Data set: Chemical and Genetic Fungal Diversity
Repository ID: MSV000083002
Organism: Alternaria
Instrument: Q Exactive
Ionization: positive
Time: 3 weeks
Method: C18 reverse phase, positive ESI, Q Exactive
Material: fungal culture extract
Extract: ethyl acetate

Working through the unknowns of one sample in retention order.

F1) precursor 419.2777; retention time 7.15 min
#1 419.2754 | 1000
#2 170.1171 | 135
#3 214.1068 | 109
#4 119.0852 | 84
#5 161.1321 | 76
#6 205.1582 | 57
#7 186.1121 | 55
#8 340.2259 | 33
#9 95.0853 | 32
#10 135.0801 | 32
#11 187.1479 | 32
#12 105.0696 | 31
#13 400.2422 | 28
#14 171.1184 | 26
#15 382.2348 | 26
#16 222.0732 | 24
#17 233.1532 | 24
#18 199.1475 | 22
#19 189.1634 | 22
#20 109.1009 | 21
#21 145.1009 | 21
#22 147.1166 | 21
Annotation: Small ions: 170.1171 C9H16NO2+, 161.1321 C12H17+, 147.1166 C11H15+, 145.1009 C11H13+, 135.0801 C9H11O+, 119.0852 C9H11+, 109.1009 C8H13+, 105.0696 C8H9+, 95.0853 C7H11+.

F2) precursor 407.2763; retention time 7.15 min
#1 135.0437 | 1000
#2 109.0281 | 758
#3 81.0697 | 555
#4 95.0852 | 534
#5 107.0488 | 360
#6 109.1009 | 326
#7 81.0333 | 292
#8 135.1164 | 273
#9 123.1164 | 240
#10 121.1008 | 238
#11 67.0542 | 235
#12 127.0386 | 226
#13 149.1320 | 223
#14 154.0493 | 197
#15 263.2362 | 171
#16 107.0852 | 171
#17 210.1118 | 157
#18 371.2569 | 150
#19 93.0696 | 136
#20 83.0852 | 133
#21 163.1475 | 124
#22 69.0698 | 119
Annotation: Small ions: 163.1475 C12H19+, 154.0493 C7H8NO3+, 149.1320 C11H17+, 135.1164 C10H15+, 127.0386 C6H7O3+, 123.1164 C9H15+, 109.1009 C8H13+, 109.0281 C6H5O2+, 107.0852 C8H11+, 107.0488 C7H7O+, 95.0852 C7H11+, 93.0696 C7H9+, 83.0852 C6H11+, 81.0697 C6H9+, 81.0333 C5H5O+, 69.0698 C5H9+, 67.0542 C5H7+.

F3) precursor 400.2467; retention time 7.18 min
#1 214.1068 | 1000 (C10H16NO4+)
#2 170.1171 | 838 (C9H16NO2+)
#3 201.1632 | 533 (C15H21+)
#4 382.2357 | 481 (C24H32NO3+)
#5 340.2259 | 296 (C22H30NO2+)
#6 400.2450 | 281 (C24H34NO4+ precursor)
#7 196.0963 | 259 (C10H14NO3+)
#8 145.1008 | 253 (C11H13+)
#9 382.2749 | 235
#10 187.1477 | 220 (C14H19+)
#11 200.0913 | 176 (C9H14NO4+)
#12 196.1329 | 156 (C11H18NO2+)
#13 213.1269 | 154 (C15H17O+)
#14 105.0696 | 145 (C8H9+)
#15 107.0852 | 140 (C8H11+)
#16 109.1009 | 135 (C8H13+)
#17 171.1166 | 132 (C13H15+)
#18 189.1631 | 132 (C14H21+)
#19 119.0852 | 118 (C9H11+)
#20 81.0697 | 116 (C6H9+)
#21 95.0853 | 114 (C7H11+)
#22 182.1171 | 113 (C10H16NO2+)
Annotation: Best ion formula, uncertain: C24H34NO4+. This scan alone may not settle the call. Confidence 0.89.

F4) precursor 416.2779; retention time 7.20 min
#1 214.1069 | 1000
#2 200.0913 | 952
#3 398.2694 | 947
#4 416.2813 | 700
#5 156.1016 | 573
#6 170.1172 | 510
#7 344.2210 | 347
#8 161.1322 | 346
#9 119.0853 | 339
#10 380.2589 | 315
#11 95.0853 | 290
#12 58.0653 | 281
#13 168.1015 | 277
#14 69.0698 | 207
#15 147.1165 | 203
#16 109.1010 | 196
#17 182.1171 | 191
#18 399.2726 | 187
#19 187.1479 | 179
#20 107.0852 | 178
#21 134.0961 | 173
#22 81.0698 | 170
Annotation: Small ions: 170.1172 C9H16NO2+, 161.1322 C12H17+, 156.1016 C8H14NO2+, 147.1165 C11H15+, 134.0961 C9H12N+, 119.0853 C9H11+, 109.1010 C8H13+, 107.0852 C8H11+, 95.0853 C7H11+, 81.0698 C6H9+, 69.0698 C5H9+, 58.0653 C3H8N+.

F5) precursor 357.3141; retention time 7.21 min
#1 214.1068 | 1000
#2 95.0853 | 540 (C7H11+)
#3 215.1102 | 457
#4 357.3140 | 455 (C25H41O+ precursor)
#5 81.0697 | 394 (C6H9+)
#6 109.1010 | 342 (C8H13+)
#7 135.1165 | 299 (C10H15+)
#8 149.1320 | 277 (C11H17+)
#9 340.2260 | 252
#10 107.0853 | 248 (C8H11+)
#11 121.1009 | 246
#12 163.1476 | 229 (C12H19+)
#13 123.1164 | 216 (C9H15+)
#14 147.1164 | 181 (C11H15+)
#15 161.1321 | 174 (C12H17+)
#16 189.1632 | 173 (C14H21+)
#17 170.1172 | 166
#18 203.1789 | 164 (C15H23+)
#19 93.0697 | 163 (C7H9+)
#20 119.0852 | 145 (C9H11+)
#21 145.1008 | 135 (C11H13+)
#22 175.1478 | 129 (C13H19+)
Annotation: Ion C25H41O+, likely [M+H]+ of C25H40O; structure open. Confidence 0.73.

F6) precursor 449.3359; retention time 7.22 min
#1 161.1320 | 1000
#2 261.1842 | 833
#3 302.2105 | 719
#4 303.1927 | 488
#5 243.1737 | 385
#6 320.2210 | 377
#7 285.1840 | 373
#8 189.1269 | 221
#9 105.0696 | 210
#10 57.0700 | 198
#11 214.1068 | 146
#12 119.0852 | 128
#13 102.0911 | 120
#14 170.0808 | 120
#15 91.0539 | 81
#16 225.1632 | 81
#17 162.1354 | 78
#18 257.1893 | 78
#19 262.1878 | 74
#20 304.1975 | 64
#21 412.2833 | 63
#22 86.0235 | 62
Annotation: Ranked ion formulas (unconfirmed): C26H45N2O4+, score 0.56. The first would be C26H44N2O4 as [M+H]+. If C26H45N2O4+: fragments: 320.2210 C19H30NO3+, 302.2105 C19H28NO2+, 261.1842 C17H25O2+, 257.1893 C18H25O+, 243.1737 C17H23O+, 225.1632 C17H21+, 214.1068 C10H16NO4+, 189.1269 C13H17O+, 170.0808 C8H12NO3+, 161.1320 C12H17+, 119.0852 C9H11+, 105.0696 C8H9+, 102.0911 C5H12NO+, 91.0539 C7H7+, 86.0235 C3H4NO2+, 57.0700 C4H9+.

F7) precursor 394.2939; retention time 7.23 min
#1 331.2257 | 1000 (C21H31O3+)
#2 243.1737 | 956
#3 261.1842 | 835 (C17H25O2+)
#4 161.1320 | 775 (C12H17+)
#5 225.1631 | 553
#6 69.0698 | 387 (C5H9+)
#7 239.1790 | 383
#8 182.1171 | 331 (C10H16NO2+)
#9 285.1841 | 317
#10 189.1269 | 287 (C13H17O+)
#11 257.1894 | 274
#12 169.1005 | 274 (C13H13+)
#13 303.1953 | 269
#14 215.1789 | 236 (C16H23+)
#15 57.0700 | 221 (C4H9+)
#16 155.0851 | 218 (C12H11+)
#17 196.1332 | 217 (C11H18NO2+)
#18 170.1173 | 215 (C9H16NO2+)
#19 199.1476 | 210 (C15H19+)
#20 105.0696 | 203 (C8H9+)
#21 119.0852 | 201 (C9H11+)
#22 171.1163 | 197 (C13H15+)
Annotation: The ion is C23H40NO4+. This scan alone may not settle the call. Confidence 0.93.

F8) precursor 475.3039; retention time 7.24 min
#1 69.0698 | 1000 (C5H9+)
#2 83.0853 | 333 (C6H11+)
#3 430.2937 | 314
#4 179.1062 | 290 (C11H15O2+)
#5 457.2929 | 277 (C28H41O5+)
#6 196.1328 | 242
#7 214.1068 | 240
#8 331.2256 | 222 (C21H31O3+)
#9 81.0697 | 220 (C6H9+)
#10 243.1374 | 207 (C16H19O2+)
#11 127.0750 | 203 (C7H11O2+)
#12 57.0700 | 194 (C4H9+)
#13 189.0905 | 188 (C12H13O2+)
#14 412.2831 | 184
#15 313.2150 | 161 (C21H29O2+)
#16 170.1171 | 154
#17 125.1321 | 137 (C9H17+)
#18 475.3003 | 136 (C28H43O6+ precursor)
#19 215.1423 | 134 (C15H19O+)
#20 303.2308 | 125 (C20H31O2+)
#21 161.0956 | 119 (C11H13O+)
#22 177.0907 | 118 (C11H13O2+)
Annotation: Ion C28H43O6+, likely [M+H]+ of C28H42O6; structure open. Confidence 0.76.

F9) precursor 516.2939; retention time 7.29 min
#1 243.1737 | 1000 (C17H23O+)
#2 119.0488 | 778 (C8H7O+)
#3 123.0801 | 370 (C8H11O+)
#4 105.0696 | 315 (C8H9+)
#5 95.0853 | 254 (C7H11+)
#6 161.1320 | 234 (C12H17+)
#7 91.0539 | 229 (C7H7+)
#8 93.0697 | 216 (C7H9+)
#9 225.1633 | 207 (C17H21+)
#10 95.0489 | 207 (C6H7O+)
#11 133.0644 | 144 (C9H9O+)
#12 79.0541 | 138 (C6H7+)
#13 161.0593 | 127 (C10H9O2+)
#14 155.0851 | 122 (C12H11+)
#15 215.1790 | 117 (C16H23+)
#16 67.0542 | 114 (C5H7+)
#17 179.0699 | 105 (C10H11O3+)
#18 187.1113 | 105 (C13H15O+)
#19 137.0595 | 100 (C8H9O2+)
#20 93.0332 | 98 (C6H5O+)
#21 303.1937 | 92 (C19H27O3+)
#22 187.1478 | 92 (C14H19+)
Annotation: Best ion formula, uncertain: C29H42NO7+. Confidence 0.81.

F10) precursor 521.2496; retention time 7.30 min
#1 299.1971 | 1000 (C18H28NaO2+)
#2 521.2495 | 949 (C29H38NaO7+ precursor)
#3 343.1868 | 709 (C19H28NaO4+)
#4 325.1763 | 220 (C19H26NaO3+)
#5 412.1781 | 107
#6 109.1009 | 100 (C8H13+)
#7 300.2004 | 98
#8 293.2098 | 86 (C18H29O3+)
#9 67.0543 | 70 (C5H7+)
#10 344.1907 | 68
#11 435.1938 | 54
#12 413.1813 | 54
#13 69.0698 | 46 (C5H9+)
#14 479.2720 | 45
#15 481.2912 | 43
#16 95.0852 | 43 (C7H11+)
#17 394.1678 | 43
#18 219.0625 | 42 (C10H12NaO4+)
#19 340.2248 | 39
#20 81.0697 | 38
#21 83.0854 | 37
#22 71.0853 | 34
Annotation: Ion C29H38NaO7+, likely [M+Na]+ of C29H38O7; structure open. Confidence 0.76.

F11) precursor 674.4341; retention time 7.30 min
#1 247.1280 | 1000 (C10H19N2O5+)
#2 303.2671 | 794 (C21H35O+)
#3 116.0702 | 693 (C5H10NO2+)
#4 162.0755 | 603 (C6H12NO4+)
#5 155.0809 | 457 (C7H11N2O2+)
#6 164.0700 | 415 (C9H10NO2+)
#7 95.0852 | 409 (C7H11+)
#8 144.0651 | 292 (C6H10NO3+)
#9 98.0598 | 274 (C5H8NO+)
#10 377.3035 | 274 (C24H41O3+)
#11 359.2932 | 251 (C24H39O2+)
#12 81.0696 | 197 (C6H9+)
#13 69.0334 | 180 (C4H5O+)
#14 201.1228 | 170 (C9H17N2O3+)
#15 428.3143 | 169 (C27H42NO3+)
#16 674.4341 | 162 (C37H60N3O8+ precursor)
#17 83.0853 | 160 (C6H11+)
#18 123.0800 | 151 (C8H11O+)
#19 229.1175 | 148 (C10H17N2O4+)
#20 107.0852 | 142 (C8H11+)
#21 513.3669 | 140 (C31H49N2O4+)
#22 95.0488 | 135 (C6H7O+)
Annotation: [M+H]+ of C37H59N3O8; a weak lead is Fusaristatin B, C=C1NC(=O)C(C)C(CCC(C)C(=O)C=CC(C)=CCCC(C)CCCCCC)OC(=O)C(CCCC(=O)O)NC(=O)C(C)CNC1=O or something close to it. Confidence 0.51.
Structure candidates for C37H59N3O8 [M+H]+, most likely first: Fusaristatin B, C=C1NC(=O)C(C)C(CCC(C)C(=O)C=CC(C)=CCCC(C)CCCCCC)OC(=O)C(CCCC(=O)O)NC(=O)C(C)CNC1=O 38% | other 62%

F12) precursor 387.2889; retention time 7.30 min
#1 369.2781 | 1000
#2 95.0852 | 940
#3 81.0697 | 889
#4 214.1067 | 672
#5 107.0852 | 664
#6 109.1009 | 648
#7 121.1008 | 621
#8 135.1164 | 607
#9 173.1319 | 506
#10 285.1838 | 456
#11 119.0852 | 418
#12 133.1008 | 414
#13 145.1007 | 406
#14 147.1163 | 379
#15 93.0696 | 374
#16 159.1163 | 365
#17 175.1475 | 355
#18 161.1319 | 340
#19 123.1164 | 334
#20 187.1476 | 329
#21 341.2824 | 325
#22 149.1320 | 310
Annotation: Losses from the precursor: H2O to 369.2781, CH2O2 to 341.2824. Small ions: 173.1319 C13H17+, 161.1319 C12H17+, 159.1163 C12H15+, 149.1320 C11H17+, 147.1163 C11H15+, 145.1007 C11H13+, 135.1164 C10H15+, 133.1008 C10H13+, 123.1164 C9H15+, 119.0852 C9H11+, 109.1009 C8H13+, 107.0852 C8H11+, 95.0852 C7H11+, 93.0696 C7H9+, 81.0697 C6H9+.

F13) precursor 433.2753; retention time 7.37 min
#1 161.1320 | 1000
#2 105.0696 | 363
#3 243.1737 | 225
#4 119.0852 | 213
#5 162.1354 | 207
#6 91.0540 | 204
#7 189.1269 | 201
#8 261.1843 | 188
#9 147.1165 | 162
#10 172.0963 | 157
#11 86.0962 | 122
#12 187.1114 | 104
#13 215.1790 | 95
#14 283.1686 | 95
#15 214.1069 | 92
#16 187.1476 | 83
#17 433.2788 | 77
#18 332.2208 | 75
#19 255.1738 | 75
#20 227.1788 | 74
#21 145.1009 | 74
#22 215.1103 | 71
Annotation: Small ions: 172.0963 C8H14NO3+, 161.1320 C12H17+, 147.1165 C11H15+, 145.1009 C11H13+, 119.0852 C9H11+, 105.0696 C8H9+, 91.0540 C7H7+, 86.0962 C5H12N+. Often a marker: 91.0540 (benzyl or tropylium); isomers are possible.

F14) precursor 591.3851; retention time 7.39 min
#1 163.0723 | 1000 (C8H12NaO2+)
#2 451.2796 | 927
#3 205.0827 | 674 (C10H14NaO3+)
#4 177.0876 | 635 (C9H14NaO2+)
#5 483.3074 | 586
#6 281.1347 | 549 (C13H22NaO5+)
#7 559.3569 | 493 (C31H52NaO7+)
#8 249.1082 | 492 (C12H18NaO4+)
#9 179.1032 | 478 (C9H16NaO2+)
#10 167.1039 | 434 (C8H16NaO2+)
#11 165.0886 | 404 (C8H14NaO2+)
#12 527.3338 | 391
#13 433.2708 | 361
#14 219.0980 | 352 (C11H16NaO3+)
#15 465.2958 | 309
#16 421.2673 | 287
#17 495.3055 | 267
#18 95.0852 | 260 (C7H11+)
#19 109.1009 | 239 (C8H13+)
#20 223.1298 | 236 (C11H20NaO3+)
#21 89.0594 | 207
#22 151.0724 | 198 (C7H12NaO2+)
Annotation: Best ion formula, uncertain: C32H56NaO8+. Confidence 0.58.

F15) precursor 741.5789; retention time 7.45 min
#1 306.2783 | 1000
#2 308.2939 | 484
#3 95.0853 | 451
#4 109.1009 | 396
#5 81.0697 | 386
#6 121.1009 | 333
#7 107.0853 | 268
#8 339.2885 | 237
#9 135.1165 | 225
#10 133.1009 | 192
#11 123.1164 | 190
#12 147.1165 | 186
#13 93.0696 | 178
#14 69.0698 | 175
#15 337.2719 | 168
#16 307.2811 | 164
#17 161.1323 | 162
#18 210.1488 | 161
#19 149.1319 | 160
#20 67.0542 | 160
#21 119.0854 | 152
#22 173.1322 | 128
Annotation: Small ions: 173.1322 C13H17+, 161.1323 C12H17+, 149.1319 C11H17+, 147.1165 C11H15+, 135.1165 C10H15+, 133.1009 C10H13+, 123.1164 C9H15+, 119.0854 C9H11+, 109.1009 C8H13+, 107.0853 C8H11+, 95.0853 C7H11+, 93.0696 C7H9+, 81.0697 C6H9+, 69.0698 C5H9+, 67.0542 C5H7+. Ranked ion formulas (unconfirmed): C42H81N2O6S+, score 0.13.

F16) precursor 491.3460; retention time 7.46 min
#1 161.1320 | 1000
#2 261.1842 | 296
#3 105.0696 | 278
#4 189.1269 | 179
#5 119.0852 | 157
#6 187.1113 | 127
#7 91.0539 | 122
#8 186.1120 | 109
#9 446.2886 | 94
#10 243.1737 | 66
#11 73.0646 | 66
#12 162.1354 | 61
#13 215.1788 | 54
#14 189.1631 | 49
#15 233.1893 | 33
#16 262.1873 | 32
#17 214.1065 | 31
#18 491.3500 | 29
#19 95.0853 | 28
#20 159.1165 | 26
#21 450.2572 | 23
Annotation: Ranked ion formulas (unconfirmed): C28H47N2O5+, score 0.76. If C28H47N2O5+: fragment formulas: 446.2886 C26H40NO5+, 261.1842 C17H25O2+, 243.1737 C17H23O+, 215.1788 C16H23+, 189.1631 C14H21+, 189.1269 C13H17O+, 187.1113 C13H15O+, 186.1120 C9H16NO3+, 161.1320 C12H17+, 119.0852 C9H11+, 105.0696 C8H9+, 91.0539 C7H7+, 73.0646 C4H9O+.

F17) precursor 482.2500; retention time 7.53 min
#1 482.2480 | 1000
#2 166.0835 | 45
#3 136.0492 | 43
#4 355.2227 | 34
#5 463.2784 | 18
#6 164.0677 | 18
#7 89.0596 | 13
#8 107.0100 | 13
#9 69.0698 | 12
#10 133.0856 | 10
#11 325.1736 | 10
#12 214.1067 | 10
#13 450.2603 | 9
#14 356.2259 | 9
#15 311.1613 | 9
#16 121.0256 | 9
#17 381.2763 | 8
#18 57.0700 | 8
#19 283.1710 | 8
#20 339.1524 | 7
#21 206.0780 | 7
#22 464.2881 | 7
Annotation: Small ions: 133.0856 C6H13O3+, 89.0596 C4H9O2+, 69.0698 C5H9+, 57.0700 C4H9+. Often a marker: 133.0856 (polyethylene glycol unit), 89.0596 (polyethylene glycol unit); isomers are possible.

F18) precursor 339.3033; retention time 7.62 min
#1 339.3033 | 1000 (C25H39+ precursor)
#2 95.0852 | 279 (C7H11+)
#3 109.1009 | 217 (C8H13+)
#4 81.0696 | 212 (C6H9+)
#5 149.1320 | 170 (C11H17+)
#6 123.1164 | 156 (C9H15+)
#7 121.1008 | 139
#8 135.1164 | 132 (C10H15+)
#9 107.0852 | 130 (C8H11+)
#10 175.1476 | 127 (C13H19+)
#11 163.1475 | 125 (C12H19+)
#12 229.1943 | 123 (C17H25+)
#13 215.1787 | 122 (C16H23+)
#14 161.1319 | 118 (C12H17+)
#15 189.1632 | 114 (C14H21+)
#16 159.1163 | 114 (C12H15+)
#17 147.1163 | 113 (C11H15+)
#18 203.1788 | 108 (C15H23+)
#19 145.1007 | 105 (C11H13+)
#20 119.0852 | 103 (C9H11+)
#21 173.1319 | 99 (C13H17+)
#22 201.1632 | 90 (C15H21+)
Annotation: Best ion formula, uncertain: C25H39+. Confidence 0.58.
Structure candidates for C25H42O2 [M+H-2H2O]+, most likely first: CC(=CCCC(C)C1CCC2(C)CC3(O)C(C)CCC3C(C)=CCC12)CO 11% | CC(=CCCC(C)C1(O)CCC(C)=CCC=C(C)CCC=C(C)CC1)CO 4% | other 85%

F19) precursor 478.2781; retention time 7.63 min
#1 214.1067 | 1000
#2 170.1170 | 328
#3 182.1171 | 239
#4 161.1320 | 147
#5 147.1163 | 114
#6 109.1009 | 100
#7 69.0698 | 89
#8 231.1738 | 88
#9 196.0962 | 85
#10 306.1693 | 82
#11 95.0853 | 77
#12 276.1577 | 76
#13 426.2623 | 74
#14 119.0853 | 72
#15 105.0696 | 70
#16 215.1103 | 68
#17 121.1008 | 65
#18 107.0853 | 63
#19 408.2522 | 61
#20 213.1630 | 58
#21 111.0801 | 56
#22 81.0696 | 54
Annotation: Ranked ion formulas (unconfirmed): C26H40NO7+, score 0.83. If C26H40NO7+: fragment formulas: 306.1693 C17H24NO4+, 276.1577 C16H22NO3+, 231.1738 C16H23O+, 214.1067 C10H16NO4+, 213.1630 C16H21+, 196.0962 C10H14NO3+, 182.1171 C10H16NO2+, 170.1170 C9H16NO2+, 161.1320 C12H17+, 147.1163 C11H15+, 119.0853 C9H11+, 111.0801 C7H11O+, 109.1009 C8H13+, 107.0853 C8H11+, 105.0696 C8H9+, 95.0853 C7H11+, 81.0696 C6H9+, 69.0698 C5H9+.

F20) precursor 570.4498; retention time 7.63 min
#1 294.2417 | 1000 (C18H32NO2+)
#2 570.4486 | 283 (C36H60NO4+ precursor)
#3 70.0650 | 118 (C4H8N+)
#4 295.2450 | 93
#5 510.4292 | 38
#6 234.2206 | 22
#7 200.1638 | 22
Annotation: Best ion formula, uncertain: C36H60NO4+. Another ion of the same compound would help confirm this. Confidence 0.59.

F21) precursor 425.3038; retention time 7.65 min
#1 325.1762 | 1000
#2 69.0698 | 616 (C5H9+)
#3 214.1068 | 369
#4 277.1941 | 246 (C21H25+)
#5 425.3044 | 235 (C28H41O3+ precursor)
#6 83.0853 | 198 (C6H11+)
#7 389.2827 | 170 (C28H37O+)
#8 245.1317 | 165
#9 319.2046 | 150
#10 173.0956 | 146 (C12H13O+)
#11 95.0853 | 143 (C7H11+)
#12 407.2932 | 129 (C28H39O2+)
#13 183.1163 | 120 (C14H15+)
#14 57.0701 | 114 (C4H9+)
#15 221.1318 | 110 (C17H17+)
#16 265.1581 | 109 (C19H21O+)
#17 81.0697 | 103 (C6H9+)
#18 107.0852 | 91 (C8H11+)
#19 155.0850 | 90 (C12H11+)
#20 283.1685 | 88 (C19H23O2+)
#21 347.2723 | 86 (C26H35+)
#22 263.1420 | 76
Annotation: Best ion formula, uncertain: C28H41O3+. Confidence 0.81.

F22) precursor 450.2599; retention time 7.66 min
#1 236.0886 | 1000 (C10H15NNaO4+)
#2 450.2578 | 899 (C26H37NNaO4+ precursor)
#3 432.2491 | 383 (C26H35NNaO3+)
#4 161.1321 | 118 (C12H17+)
#5 255.1712 | 110 (C16H24NaO+)
#6 162.1353 | 69
#7 433.2525 | 67
#8 406.2703 | 60 (C25H37NNaO2+)
#9 237.0921 | 58
#10 261.1842 | 43 (C17H25O2+)
#11 214.1070 | 41 (C10H16NO4+)
#12 105.0696 | 41 (C8H9+)
#13 406.2309 | 39
#14 378.2024 | 35
#15 119.0851 | 32
#16 302.2099 | 31
#17 215.1107 | 30
#18 413.2867 | 29
#19 163.1379 | 28
#20 243.1739 | 23
#21 431.2927 | 23
#22 303.1916 | 22
Annotation: Ion C26H37NNaO4+, likely [M+Na]+ of C26H37NO4; structure open. Another ion of the same compound would help confirm this. Confidence 0.70.
